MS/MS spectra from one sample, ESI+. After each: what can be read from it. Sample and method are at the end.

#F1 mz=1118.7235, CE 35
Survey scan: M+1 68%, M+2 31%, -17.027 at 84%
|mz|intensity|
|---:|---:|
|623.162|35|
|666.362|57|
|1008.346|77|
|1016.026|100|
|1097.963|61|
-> Best ion formula, uncertain: C60H96N9O11+. This ion alone may not settle the call. Much of the strong signal is not assigned to this ion. Retention 15.5 min.

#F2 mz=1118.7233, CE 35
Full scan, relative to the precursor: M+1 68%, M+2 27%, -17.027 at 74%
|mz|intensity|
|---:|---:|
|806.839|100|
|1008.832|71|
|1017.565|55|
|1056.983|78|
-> Best ion formula, uncertain: C60H96N9O11+. This ion alone may not settle the call. Much of the strong signal is not assigned to this ion. Retention 15.6 min.

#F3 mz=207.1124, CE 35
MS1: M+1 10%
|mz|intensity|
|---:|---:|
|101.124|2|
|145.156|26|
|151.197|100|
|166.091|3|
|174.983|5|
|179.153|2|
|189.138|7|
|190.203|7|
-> Best ion formula, uncertain: C11H15N2O2+. This ion alone may not settle the call. Much of the strong signal is not assigned to this ion. Retention 14.8 min.

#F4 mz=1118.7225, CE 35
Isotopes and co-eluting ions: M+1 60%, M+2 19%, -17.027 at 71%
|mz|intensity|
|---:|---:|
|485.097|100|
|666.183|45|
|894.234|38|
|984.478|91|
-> Best ion formula, uncertain: C60H96N9O11+. This ion alone may not settle the call. Much of the strong signal is not assigned to this ion. Retention 15.3 min.

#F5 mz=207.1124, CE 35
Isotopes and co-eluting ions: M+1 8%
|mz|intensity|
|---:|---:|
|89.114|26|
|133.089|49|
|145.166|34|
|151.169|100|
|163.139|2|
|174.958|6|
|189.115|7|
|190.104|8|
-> Best ion formula, uncertain: C11H15N2O2+. This ion alone may not settle the call. Much of the strong signal is not assigned to this ion. Retention 14.8 min.

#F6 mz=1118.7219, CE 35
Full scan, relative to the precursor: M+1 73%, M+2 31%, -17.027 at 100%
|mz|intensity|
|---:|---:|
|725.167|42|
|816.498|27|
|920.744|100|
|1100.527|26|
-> Best ion formula, uncertain: C60H96N9O11+. This ion alone may not settle the call. Retention 15.5 min.

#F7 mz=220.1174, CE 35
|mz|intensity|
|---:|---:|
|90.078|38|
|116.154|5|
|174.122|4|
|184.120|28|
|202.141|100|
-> Composition C9H18NO5+; not identified further. A better scan would help confirm this. Much of the strong signal is not assigned to this ion. Retention 15.2 min.

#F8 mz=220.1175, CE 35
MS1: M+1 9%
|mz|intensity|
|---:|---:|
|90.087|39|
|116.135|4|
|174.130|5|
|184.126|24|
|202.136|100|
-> Composition C9H18NO5+; not identified further. A better scan would help confirm this. Much of the strong signal is not assigned to this ion. Retention 15.2 min.

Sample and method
Species named by the depositors: Brassica oleracea var. capitata
Instrument: LTQ-FT (Thermo Fisher Scientific)
This injection: organism: Brassica oleracea var. capitata; cultivar: YR Tenkuu; tissue: leaf
Title: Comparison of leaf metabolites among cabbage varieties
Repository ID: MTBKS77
